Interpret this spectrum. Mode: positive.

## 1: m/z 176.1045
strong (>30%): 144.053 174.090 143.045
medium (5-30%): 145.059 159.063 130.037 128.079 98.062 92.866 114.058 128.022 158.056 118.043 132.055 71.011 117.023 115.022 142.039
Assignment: Fragments with one fitting formula: 132.055 C7H6N3+. tR 0.3 min.

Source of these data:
Organism or sample type: Sarcophyton glaucum
Acquired on: maXis
Study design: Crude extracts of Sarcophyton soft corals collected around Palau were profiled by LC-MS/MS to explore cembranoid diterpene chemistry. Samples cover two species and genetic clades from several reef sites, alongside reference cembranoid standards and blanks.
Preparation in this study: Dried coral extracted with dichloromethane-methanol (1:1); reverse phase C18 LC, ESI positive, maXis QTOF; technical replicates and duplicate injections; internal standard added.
Strain: S. glaucum clade D
Extract: dichloromethane-methanol (1:1)
Setting: Turtle Cove
Material: soft coral crude extract
Method: C18 reverse phase, ESI positive, maXis
Latitude and longitude as deposited: 7.08 N, 134.26 E
Study: Sarcophyton coral samples from Palau
Keywords: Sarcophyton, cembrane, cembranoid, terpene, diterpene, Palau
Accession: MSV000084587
